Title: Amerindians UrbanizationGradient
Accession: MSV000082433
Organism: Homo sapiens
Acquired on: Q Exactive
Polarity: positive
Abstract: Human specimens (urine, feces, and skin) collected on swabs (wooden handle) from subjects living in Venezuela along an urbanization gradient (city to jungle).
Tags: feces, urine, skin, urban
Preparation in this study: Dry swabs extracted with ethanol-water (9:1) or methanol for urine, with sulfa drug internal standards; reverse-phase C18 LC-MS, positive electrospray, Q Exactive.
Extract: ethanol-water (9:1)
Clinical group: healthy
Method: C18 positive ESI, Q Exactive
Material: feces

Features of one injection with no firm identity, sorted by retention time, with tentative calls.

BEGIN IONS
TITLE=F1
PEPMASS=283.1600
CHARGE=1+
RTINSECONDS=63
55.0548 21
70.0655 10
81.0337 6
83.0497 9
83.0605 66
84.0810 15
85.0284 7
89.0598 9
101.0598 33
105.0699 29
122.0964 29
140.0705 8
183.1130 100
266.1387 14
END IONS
Small ions: 122.0964 C8H12N+, 84.0810 C5H10N+, 83.0605 C4H7N2+, 70.0655 C4H8N+, 55.0548 C4H7+. Often a marker: 84.0810 (lysine or pipecolate immonium); isomers are possible.

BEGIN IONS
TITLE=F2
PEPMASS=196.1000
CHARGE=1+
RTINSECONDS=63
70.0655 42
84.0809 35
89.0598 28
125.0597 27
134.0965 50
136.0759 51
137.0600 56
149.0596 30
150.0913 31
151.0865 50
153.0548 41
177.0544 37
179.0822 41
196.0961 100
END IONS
Small ions: 89.0598 C4H9O2+. Often a marker: 89.0598 (polyethylene glycol unit); isomers are possible.

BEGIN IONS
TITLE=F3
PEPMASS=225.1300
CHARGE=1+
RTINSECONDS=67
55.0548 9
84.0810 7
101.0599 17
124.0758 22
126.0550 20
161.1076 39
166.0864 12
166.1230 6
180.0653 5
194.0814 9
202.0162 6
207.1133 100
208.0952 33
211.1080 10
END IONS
Small ions: 55.0548 C4H7+.

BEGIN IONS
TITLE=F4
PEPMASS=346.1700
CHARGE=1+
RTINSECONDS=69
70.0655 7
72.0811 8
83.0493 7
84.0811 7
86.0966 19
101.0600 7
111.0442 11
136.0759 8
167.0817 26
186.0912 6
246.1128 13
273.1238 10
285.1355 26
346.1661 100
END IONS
Small ions: 86.0966 C5H12N+, 84.0811 C5H10N+, 72.0811 C4H10N+, 70.0655 C4H8N+. Often a marker: 86.0966 (leucine or isoleucine immonium), 84.0811 (lysine or pipecolate immonium), 70.0655 (proline immonium); isomers are possible.

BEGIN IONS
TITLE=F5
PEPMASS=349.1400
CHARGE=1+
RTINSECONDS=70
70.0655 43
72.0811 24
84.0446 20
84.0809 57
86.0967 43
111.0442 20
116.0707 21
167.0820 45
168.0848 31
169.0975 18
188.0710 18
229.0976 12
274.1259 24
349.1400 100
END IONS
Small ions: 116.0707 C5H10NO2+, 86.0967 C5H12N+, 84.0809 C5H10N+, 72.0811 C4H10N+, 70.0655 C4H8N+. Often a marker: 86.0967 (leucine or isoleucine immonium), 84.0809 (lysine or pipecolate immonium), 70.0655 (proline immonium); isomers are possible. Formula candidates: C14H25N2O6S+ (95% of fragment height).

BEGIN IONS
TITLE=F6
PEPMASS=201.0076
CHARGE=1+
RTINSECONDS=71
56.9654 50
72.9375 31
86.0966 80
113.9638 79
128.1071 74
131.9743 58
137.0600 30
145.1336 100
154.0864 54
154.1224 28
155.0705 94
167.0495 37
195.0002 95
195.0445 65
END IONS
Not annotated.

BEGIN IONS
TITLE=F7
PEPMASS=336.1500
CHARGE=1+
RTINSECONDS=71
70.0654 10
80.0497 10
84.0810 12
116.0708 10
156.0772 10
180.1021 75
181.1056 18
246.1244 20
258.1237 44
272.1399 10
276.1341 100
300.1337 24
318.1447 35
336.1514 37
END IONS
Likely metal adduct ion.

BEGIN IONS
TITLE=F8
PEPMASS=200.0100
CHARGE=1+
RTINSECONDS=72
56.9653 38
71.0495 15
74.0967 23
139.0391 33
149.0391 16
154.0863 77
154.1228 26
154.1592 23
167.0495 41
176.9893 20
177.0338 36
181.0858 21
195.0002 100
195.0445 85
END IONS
No confident match or formula.

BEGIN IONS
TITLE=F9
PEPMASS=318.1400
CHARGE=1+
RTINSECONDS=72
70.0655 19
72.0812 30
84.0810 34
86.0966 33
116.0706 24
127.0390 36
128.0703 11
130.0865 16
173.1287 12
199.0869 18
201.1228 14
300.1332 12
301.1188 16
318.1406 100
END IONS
Small ions: 116.0706 C5H10NO2+, 86.0966 C5H12N+, 84.0810 C5H10N+, 72.0812 C4H10N+, 70.0655 C4H8N+. Often a marker: 86.0966 (leucine or isoleucine immonium), 84.0810 (lysine or pipecolate immonium), 70.0655 (proline immonium); isomers are possible.

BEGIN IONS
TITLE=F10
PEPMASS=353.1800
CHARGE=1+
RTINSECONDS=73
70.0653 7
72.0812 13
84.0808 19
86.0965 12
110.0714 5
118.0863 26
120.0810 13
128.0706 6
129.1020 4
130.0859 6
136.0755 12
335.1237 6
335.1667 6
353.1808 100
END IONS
Small ions: 120.0810 C8H10N+, 118.0863 C5H12NO2+, 86.0965 C5H12N+, 84.0808 C5H10N+, 72.0812 C4H10N+. Often a marker: 120.0810 (phenylalanine immonium), 86.0965 (leucine or isoleucine immonium), 84.0808 (lysine or pipecolate immonium); isomers are possible.

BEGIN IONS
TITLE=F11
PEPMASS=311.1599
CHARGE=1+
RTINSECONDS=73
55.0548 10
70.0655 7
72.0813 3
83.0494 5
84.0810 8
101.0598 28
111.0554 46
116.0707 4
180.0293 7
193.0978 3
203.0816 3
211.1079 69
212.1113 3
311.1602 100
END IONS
Tentative composition C15H23N2O5+. This scan alone may not settle the call.

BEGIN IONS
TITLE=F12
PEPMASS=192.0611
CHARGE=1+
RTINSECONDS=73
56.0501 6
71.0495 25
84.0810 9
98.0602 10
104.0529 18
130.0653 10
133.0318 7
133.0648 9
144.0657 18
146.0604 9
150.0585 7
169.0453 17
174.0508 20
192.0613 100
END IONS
Neutral losses: H2O to 174.0508. Small ions: 130.0653 C9H8N+. Often a marker: 130.0653 (indole methylene); isomers are possible.

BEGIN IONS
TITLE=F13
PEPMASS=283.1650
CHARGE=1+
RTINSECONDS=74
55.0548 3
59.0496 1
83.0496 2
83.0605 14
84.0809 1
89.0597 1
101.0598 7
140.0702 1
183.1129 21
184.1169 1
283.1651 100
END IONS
Peaks explained: 183.1129 C9H15N2O2+, 101.0598 C5H9O2+, 83.0605 C4H7N2+. Tentative composition C14H23N2O4+.
Candidates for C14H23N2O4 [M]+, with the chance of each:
0.16 Cc1n(CCCCC(=O)O)cc[n+]1CCCCC(=O)O (in silico)
0.84 none of these

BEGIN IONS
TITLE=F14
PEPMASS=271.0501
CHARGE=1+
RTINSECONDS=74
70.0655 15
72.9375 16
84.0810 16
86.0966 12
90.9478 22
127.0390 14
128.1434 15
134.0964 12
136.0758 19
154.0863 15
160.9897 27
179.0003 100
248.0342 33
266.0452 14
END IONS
Reads as iron adduct ion (FeC10H17NO4+).

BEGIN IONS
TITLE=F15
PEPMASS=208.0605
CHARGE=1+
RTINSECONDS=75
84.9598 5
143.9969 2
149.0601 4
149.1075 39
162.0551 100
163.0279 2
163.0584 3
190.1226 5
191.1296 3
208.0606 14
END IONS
Neutral losses: CH2O2 to 162.0551. C10H10NO4+; most likely C10H9NO4 as [M+H]+. No structure assigned.

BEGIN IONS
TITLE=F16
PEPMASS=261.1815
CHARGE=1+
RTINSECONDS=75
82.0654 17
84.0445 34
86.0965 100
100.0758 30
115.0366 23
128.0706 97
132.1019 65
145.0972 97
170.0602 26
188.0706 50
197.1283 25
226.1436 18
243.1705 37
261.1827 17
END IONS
Neutral losses: H2O to 243.1705, H2O + NH3 to 226.1436. C12H25N2O4+; most likely C12H24N2O4 as [M+H]+. No structure assigned.

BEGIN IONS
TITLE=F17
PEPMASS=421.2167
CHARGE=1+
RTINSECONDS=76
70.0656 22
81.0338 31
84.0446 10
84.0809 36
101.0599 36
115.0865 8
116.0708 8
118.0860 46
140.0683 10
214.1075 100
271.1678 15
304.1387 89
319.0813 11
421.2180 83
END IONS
Small ions: 118.0860 C5H12NO2+, 115.0865 C5H11N2O+, 84.0809 C5H10N+, 84.0446 C4H6NO+, 70.0656 C4H8N+. Often a marker: 84.0809 (lysine or pipecolate immonium), 70.0656 (proline immonium); isomers are possible.

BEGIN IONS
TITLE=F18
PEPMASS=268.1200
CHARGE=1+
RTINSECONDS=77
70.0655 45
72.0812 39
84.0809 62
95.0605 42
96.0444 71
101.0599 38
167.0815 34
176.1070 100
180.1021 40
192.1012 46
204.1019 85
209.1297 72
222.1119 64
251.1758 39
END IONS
Small ions: 95.0605 C5H7N2+, 84.0809 C5H10N+, 72.0812 C4H10N+, 70.0655 C4H8N+. Often a marker: 84.0809 (lysine or pipecolate immonium), 70.0655 (proline immonium); isomers are possible.

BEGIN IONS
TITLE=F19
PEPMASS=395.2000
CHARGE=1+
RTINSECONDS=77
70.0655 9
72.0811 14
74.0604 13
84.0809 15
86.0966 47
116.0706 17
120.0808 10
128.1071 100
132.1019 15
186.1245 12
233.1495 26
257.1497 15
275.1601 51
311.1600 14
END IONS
Neutral losses: C6H10O5 to 233.1495. Fragments: 275.1601 C12H23N2O5+, 128.1071 C7H14NO+. Tentative composition C16H31N2O9+.

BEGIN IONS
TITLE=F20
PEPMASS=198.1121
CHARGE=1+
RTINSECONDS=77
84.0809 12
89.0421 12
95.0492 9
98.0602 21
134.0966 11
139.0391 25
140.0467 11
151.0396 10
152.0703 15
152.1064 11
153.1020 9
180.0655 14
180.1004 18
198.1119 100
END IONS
Neutral losses: CH2O2 to 152.1064, C2H6O to 152.0703, C3H9N to 139.0391, CH2O2 + H2O to 134.0966. C10H16NO3+; most likely C10H15NO3 as [M+H]+. No structure assigned.

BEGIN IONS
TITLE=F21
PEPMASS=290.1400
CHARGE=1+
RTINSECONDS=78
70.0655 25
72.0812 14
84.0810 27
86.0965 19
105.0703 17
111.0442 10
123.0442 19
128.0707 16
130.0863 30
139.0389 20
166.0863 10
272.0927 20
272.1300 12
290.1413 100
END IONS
Tentative composition C16H21ClN3+. This spectrum alone may not be enough to confirm it.

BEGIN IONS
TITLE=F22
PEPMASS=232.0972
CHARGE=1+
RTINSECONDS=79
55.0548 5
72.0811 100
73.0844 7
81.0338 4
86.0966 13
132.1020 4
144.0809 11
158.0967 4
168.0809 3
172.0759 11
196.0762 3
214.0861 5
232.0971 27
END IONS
Neutral losses: C2H4O2 to 172.0759. Assigned ions: 214.0861 C13H12NO2+, 172.0759 C11H10NO+, 144.0809 C10H10N+, 55.0548 C4H7+. Ion formula C13H14NO3+; adduct and structure open.

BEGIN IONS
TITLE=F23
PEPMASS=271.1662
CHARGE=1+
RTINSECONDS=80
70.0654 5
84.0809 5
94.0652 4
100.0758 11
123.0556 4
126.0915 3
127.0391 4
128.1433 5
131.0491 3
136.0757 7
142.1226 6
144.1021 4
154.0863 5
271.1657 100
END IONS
Neutral losses: C5H7NO3 to 142.1226. Formula candidates: C13H23N2O4+ (100% of fragment height). The first would be C13H22N2O4 as [M+H]+. Assuming C13H23N2O4+: fragments: 154.0863 C8H12NO2+, 142.1226 C8H16NO+, 136.0757 C8H10NO+, 128.1433 C8H18N+, 100.0758 C5H10NO+, 70.0654 C4H8N+.

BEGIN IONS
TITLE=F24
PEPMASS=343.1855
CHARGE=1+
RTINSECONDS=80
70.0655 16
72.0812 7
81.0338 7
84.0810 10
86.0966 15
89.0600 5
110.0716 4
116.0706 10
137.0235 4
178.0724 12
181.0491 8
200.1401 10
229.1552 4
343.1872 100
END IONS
Small ions: 116.0706 C5H10NO2+, 86.0966 C5H12N+, 84.0810 C5H10N+, 72.0812 C4H10N+, 70.0655 C4H8N+. Often a marker: 86.0966 (leucine or isoleucine immonium), 84.0810 (lysine or pipecolate immonium), 70.0655 (proline immonium); isomers are possible. Formula candidates: C16H27N2O6+ (100% of fragment height).

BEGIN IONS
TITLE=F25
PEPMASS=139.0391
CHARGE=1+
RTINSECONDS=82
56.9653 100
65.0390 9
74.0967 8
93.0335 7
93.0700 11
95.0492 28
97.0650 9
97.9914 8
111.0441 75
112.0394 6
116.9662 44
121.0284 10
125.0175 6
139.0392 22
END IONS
Neutral losses: CO to 111.0441, CO2 to 95.0492. C7H7O3+; most likely C7H6O3 as [M+H]+. No structure assigned.

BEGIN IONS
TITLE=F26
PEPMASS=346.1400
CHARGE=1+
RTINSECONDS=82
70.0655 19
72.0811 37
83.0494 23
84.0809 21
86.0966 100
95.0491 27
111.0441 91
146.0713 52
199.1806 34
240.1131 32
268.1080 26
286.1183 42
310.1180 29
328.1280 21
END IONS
Neutral losses: 2 H2O to 310.1180, C2H4O2 to 286.1183. Formula candidates: C17H20N3O5+ (91% of fragment height). The first would be C17H19N3O5 as [M+H]+. Assuming C17H20N3O5+: fragments: 111.0441 C6H7O2+, 86.0966 C5H12N+.

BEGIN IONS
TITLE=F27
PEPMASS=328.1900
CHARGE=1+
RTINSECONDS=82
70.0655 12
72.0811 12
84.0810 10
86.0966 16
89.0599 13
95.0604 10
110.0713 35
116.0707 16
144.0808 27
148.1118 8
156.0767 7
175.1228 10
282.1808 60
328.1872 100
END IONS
Small ions: 144.0808 C10H10N+, 116.0707 C5H10NO2+, 89.0599 C4H9O2+, 86.0966 C5H12N+, 70.0655 C4H8N+. Often a marker: 89.0599 (polyethylene glycol unit), 86.0966 (leucine or isoleucine immonium), 70.0655 (proline immonium); isomers are possible.

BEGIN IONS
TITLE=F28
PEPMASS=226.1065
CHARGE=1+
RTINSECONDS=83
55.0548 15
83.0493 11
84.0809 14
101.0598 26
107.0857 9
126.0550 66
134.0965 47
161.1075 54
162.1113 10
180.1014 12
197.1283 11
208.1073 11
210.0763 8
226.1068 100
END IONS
Neutral losses: CH2O2 to 180.1014. C11H16NO4+; most likely C11H15NO4 as [M+H]+. No structure assigned.
Candidates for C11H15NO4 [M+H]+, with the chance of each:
0.15 5-(3-hydroxy-2-methyl-4-oxo-1-pyridinyl)pentanoic acid, Cc1c(O)c(=O)ccn1CCCCC(=O)O
0.85 none of these

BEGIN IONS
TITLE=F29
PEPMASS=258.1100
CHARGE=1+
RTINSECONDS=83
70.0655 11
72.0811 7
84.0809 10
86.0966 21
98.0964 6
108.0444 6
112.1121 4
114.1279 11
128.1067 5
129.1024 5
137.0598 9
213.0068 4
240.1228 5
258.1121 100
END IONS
C13H17NNaO3+; most likely C13H17NO3 as [M+Na]+. No structure assigned. Another ion of the same compound would help confirm this.
